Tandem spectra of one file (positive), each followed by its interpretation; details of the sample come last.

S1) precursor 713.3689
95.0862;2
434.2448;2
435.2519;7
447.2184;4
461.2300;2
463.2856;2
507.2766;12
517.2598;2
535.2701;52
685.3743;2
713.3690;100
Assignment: Ranked ion formulas (unconfirmed): C44H49N4O5+ 0.08. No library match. Eluted at 12.1 min.

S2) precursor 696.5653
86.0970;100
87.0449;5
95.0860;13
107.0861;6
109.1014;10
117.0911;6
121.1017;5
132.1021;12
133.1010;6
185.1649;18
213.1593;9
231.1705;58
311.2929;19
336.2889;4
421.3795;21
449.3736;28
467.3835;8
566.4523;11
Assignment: C38H74N5O6+; most likely C38H70N4O6 as [M+NH4]+. No structure assigned. Estimated probability 0.88. Eluted at 12.0 min.
Assigned peaks: 86.0970 = C5H12N+; 87.0449 = C4H7O2+; 95.0860 = C7H11+; 107.0861 = C8H11+; 109.1014 = C8H13+; 117.0911 = C6H13O2+; 132.1021 = C6H14NO2+; 185.1649 = C10H21N2O+; 213.1593 = C11H21N2O2+; 231.1705 = C11H23N2O3+; 421.3795 = C26H49N2O2+; 449.3736 = C27H49N2O3+; 566.4523 = C32H60N3O5+

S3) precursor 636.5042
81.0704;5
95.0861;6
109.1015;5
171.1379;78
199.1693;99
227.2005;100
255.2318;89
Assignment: Likely CCCCCCCCCCCC(=O)OCCOCCOCCOCCOCCOCCOC(=O)CCCCCCCCC or a close isomer (C34H66O9, [M+NH4]+). Estimated probability 0.71. Eluted at 12.2 min.
Assigned peaks: 81.0704 = C6H9+; 95.0861 = C7H11+; 109.1015 = C8H13+; 171.1379 = C10H19O2+; 199.1693 = C12H23O2+; 227.2005 = C14H27O2+; 255.2318 = C16H31O2+
Ranked candidates for C34H66O9 [M+NH4]+: CCCCCCCCCCCC(=O)OCCOCCOCCOCCOCCOCCOC(=O)CCCCCCCCC: 71%; other: 29%

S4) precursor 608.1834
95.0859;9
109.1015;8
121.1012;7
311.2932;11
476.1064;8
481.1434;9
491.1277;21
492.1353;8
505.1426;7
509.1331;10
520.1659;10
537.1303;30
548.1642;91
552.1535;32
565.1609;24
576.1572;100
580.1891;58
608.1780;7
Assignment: Losses from the precursor: CO to 580.1891, CH4O to 576.1572, C2H4O2 to 548.1642. Fragments with one fitting formula: 109.1015 C8H13+, 95.0859 C7H11+. No formula scored well. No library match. Eluted at 12.0 min.

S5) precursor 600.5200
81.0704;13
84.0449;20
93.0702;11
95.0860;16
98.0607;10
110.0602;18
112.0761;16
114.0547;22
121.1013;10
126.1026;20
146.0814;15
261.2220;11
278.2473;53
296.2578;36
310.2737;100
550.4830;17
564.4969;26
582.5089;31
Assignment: Tentatively the lipid Cer 35:1;O5 (C35H69NO6, [M+H]+). Estimated probability 0.55. Eluted at 12.8 min.
Assigned peaks: 81.0704 = C6H9+; 84.0449 = C4H6NO+; 93.0702 = C7H9+; 95.0860 = C7H11+; 98.0607 = C5H8NO+; 110.0602 = C6H8NO+; 112.0761 = C6H10NO+; 114.0547 = C5H8NO2+; 146.0814 = C6H12NO3+; 261.2220 = C18H29O+; 278.2473 = C18H32NO+; 296.2578 = C18H34NO2+; 310.2737 = C19H36NO2+; 550.4830 = C34H64NO4+ loss of CH6O2; 582.5089 = C35H68NO5+ loss of H2O

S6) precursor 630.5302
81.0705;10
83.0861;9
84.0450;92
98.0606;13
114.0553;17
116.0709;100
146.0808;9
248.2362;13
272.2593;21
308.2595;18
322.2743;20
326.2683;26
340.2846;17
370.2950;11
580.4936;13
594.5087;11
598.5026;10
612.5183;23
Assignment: C36H72NO7+; most likely C36H71NO7 as [M+H]+. No structure assigned. Estimated probability 0.81. Eluted at 13.1 min.
Assigned peaks: 81.0705 = C6H9+; 83.0861 = C6H11+; 84.0450 = C4H6NO+; 98.0606 = C5H8NO+; 114.0553 = C5H8NO2+; 116.0709 = C5H10NO2+; 146.0808 = C6H12NO3+; 272.2593 = C16H34NO2+; 308.2595 = C19H34NO2+; 322.2743 = C20H36NO2+; 326.2683 = C19H36NO3+; 340.2846 = C20H38NO3+; 370.2950 = C21H40NO4+; 580.4936 = C35H66NO5+ loss of CH6O2; 594.5087 = C36H68NO5+ loss of 2 H2O

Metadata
Source given for the study: environmental samples
MS platform: Q Exactive
Preparation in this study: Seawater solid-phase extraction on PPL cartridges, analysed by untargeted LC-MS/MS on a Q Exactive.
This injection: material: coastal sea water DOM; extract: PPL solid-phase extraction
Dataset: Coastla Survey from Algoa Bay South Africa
